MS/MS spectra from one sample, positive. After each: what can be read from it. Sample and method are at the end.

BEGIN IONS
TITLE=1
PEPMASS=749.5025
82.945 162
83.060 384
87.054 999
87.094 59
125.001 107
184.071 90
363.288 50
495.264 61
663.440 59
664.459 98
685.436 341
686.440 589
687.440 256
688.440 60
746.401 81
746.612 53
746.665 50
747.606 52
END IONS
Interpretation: Fragments with one fitting formula: 87.054 C3H7N2O+, 83.060 C4H7N2+. Retention time: 868 s.

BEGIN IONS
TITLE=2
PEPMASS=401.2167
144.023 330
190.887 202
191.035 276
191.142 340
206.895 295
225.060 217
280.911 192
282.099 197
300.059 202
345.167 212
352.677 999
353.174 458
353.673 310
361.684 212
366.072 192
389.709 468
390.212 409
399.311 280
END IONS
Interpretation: Tentative composition C20H33O8+. Much of the strong signal is not assigned to this ion. Retention time: 868 s.

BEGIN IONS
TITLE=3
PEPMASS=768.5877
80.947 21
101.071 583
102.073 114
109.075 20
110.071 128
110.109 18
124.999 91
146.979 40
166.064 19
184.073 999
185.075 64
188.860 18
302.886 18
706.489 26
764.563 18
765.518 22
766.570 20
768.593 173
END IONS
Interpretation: Likely the lipid PC O-36:4 (C44H82NO7P, [M+H]+). A better scan would help confirm this. Retention time: 869 s.
Peak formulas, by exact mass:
768.593: precursor
184.073: C5H15NO4P+
124.999: C2H6O4P+

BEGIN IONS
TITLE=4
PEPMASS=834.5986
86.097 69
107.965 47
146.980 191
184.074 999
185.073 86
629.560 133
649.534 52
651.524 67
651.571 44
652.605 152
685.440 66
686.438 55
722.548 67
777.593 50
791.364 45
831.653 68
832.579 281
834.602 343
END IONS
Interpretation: C48H85NO8P+; most likely C48H84NO8P as [M+H]+. No structure assigned. Class: Glycerophospholipids. Retention time: 869 s.
Peak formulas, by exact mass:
834.602: precursor
722.548: C42H77NO6P+
184.074: C5H15NO4P+
86.097: C5H12N+

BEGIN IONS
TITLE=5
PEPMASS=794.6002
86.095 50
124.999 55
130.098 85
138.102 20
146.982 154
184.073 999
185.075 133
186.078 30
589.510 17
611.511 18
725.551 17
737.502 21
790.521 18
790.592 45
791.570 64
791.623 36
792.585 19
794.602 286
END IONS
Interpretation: Tentative composition C46H85NO7P+. Retention time: 870 s.
Peak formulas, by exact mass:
794.602: precursor
184.073: C5H15NO4P+
124.999: C2H6O4P+

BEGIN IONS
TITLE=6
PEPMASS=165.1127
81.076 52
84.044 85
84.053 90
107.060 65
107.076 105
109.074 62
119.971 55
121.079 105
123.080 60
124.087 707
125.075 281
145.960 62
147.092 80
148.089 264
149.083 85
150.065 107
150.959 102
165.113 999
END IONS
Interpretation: Tentative composition C8H13N4+. Retention time: 870 s.

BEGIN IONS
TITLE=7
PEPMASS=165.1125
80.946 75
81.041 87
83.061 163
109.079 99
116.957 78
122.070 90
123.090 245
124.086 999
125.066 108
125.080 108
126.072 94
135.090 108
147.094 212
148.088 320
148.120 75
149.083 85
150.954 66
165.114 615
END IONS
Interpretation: The ion is C8H13N4+. A better scan would help confirm this. Retention time: 871 s.
Peak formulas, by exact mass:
165.114: precursor
149.083: C7H9N4+ loss of CH4
124.086: C6H10N3+ loss of C2H3N
123.090: C7H11N2+ loss of CH2N2

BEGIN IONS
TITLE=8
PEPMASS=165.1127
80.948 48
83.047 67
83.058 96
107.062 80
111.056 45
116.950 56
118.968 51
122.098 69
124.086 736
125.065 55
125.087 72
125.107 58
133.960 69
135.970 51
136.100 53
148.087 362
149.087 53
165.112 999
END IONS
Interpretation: The ion is C8H13N4+. A better scan would help confirm this. Retention time: 872 s.
Peak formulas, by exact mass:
165.112: precursor
148.087: C8H10N3+ loss of NH3
125.107: C7H13N2+ loss of CN2
124.086: C6H10N3+ loss of C2H3N

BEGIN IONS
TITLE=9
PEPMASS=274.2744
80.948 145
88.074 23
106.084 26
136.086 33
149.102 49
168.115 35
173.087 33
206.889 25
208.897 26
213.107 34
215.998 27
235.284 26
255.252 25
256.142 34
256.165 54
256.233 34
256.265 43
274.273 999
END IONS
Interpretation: Tentative composition C16H36NO2+. Retention time: 872 s.

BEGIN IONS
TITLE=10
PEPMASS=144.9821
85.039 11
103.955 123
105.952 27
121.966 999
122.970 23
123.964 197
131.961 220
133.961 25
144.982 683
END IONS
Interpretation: Reads as inorganic or metal-containing ion. Retention time: 873 s.

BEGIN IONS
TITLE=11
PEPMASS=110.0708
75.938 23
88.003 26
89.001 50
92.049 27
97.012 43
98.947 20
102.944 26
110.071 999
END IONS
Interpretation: Tentative composition C5H8N3+. A better scan would help confirm this. Retention time: 873 s.

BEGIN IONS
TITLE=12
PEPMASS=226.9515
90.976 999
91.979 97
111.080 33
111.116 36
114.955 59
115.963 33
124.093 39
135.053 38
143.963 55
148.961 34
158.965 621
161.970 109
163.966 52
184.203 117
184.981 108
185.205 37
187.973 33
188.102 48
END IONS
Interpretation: Likely salt cluster ion: C3HO4F3Na3+. Retention time: 874 s.

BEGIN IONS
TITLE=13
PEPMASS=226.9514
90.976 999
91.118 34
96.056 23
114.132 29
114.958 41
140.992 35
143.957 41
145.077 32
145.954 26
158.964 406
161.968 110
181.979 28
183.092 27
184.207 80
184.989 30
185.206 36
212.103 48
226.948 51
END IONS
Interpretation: Reads as inorganic or metal-containing ion. Retention time: 875 s.

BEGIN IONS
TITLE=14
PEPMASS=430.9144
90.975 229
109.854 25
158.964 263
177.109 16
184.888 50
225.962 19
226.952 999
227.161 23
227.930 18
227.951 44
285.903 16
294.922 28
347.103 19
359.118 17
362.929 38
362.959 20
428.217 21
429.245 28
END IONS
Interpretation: Reads as inorganic or metal-containing ion. Retention time: 876 s.

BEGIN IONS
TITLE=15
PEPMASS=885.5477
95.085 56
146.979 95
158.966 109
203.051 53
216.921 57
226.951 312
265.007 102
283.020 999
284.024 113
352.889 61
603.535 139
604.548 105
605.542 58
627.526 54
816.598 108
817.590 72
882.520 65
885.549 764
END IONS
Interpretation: C45H83NaO13P+; most likely C45H83O13P as [M+Na]+. No structure assigned. Retention time: 876 s.
Peak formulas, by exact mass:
885.549: precursor
603.535: C39H71O4+
265.007: C6H11NaO8P+
203.051: C6H12NaO6+
95.085: C7H11+

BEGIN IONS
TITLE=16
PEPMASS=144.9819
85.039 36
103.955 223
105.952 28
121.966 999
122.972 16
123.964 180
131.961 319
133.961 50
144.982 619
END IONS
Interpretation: Reads as inorganic or metal-containing ion. Retention time: 876 s.

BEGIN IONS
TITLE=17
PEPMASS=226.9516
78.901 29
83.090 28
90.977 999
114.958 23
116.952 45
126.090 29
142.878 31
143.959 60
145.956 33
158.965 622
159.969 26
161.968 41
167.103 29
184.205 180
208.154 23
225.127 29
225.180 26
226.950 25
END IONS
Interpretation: Likely salt cluster ion: C3HO4F3Na3+. Retention time: 877 s.

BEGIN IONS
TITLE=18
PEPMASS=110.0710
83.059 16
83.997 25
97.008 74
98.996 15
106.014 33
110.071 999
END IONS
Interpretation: Tentative composition C5H8N3+. Retention time: 877 s.

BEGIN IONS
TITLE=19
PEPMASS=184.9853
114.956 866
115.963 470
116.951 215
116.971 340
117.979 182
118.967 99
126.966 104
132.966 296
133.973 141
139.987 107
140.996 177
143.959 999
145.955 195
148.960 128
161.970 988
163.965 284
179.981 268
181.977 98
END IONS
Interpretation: Reads as inorganic or metal-containing ion. Retention time: 880 s.

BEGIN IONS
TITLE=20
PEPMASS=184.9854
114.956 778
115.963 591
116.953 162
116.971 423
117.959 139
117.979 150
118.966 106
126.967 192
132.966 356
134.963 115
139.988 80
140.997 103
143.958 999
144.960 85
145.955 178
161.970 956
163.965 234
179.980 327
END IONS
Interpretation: Reads as inorganic or metal-containing ion. Retention time: 881 s.

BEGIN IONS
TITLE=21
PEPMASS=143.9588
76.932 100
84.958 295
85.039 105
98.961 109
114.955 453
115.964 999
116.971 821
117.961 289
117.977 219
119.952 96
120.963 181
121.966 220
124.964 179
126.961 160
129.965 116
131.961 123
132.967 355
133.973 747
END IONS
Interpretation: Reads as inorganic or metal-containing ion. Retention time: 881 s.

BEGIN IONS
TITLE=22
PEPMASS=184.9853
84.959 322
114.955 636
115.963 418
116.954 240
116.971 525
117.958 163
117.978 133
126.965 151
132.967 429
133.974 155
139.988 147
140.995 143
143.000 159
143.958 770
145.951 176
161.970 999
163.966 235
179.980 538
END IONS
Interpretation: Reads as inorganic or metal-containing ion. Retention time: 882 s.

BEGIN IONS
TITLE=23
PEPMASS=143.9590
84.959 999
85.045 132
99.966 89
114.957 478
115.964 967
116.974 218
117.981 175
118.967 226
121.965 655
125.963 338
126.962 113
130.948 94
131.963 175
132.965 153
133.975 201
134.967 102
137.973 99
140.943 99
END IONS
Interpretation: Reads as inorganic or metal-containing ion. Retention time: 882 s.

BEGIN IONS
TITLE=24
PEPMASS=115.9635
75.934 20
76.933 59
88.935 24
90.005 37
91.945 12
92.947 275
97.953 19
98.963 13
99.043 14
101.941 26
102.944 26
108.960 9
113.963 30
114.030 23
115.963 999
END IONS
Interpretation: Reads as inorganic or metal-containing ion. Retention time: 884 s.

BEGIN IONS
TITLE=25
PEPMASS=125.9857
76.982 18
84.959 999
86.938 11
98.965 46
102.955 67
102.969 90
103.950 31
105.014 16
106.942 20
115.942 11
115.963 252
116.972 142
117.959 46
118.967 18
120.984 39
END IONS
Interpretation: Reads as inorganic or metal-containing ion. Retention time: 884 s.

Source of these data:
Mass spectrometer: maXis 4G
Run type: blank
Project: Nobel twin study blood plasma
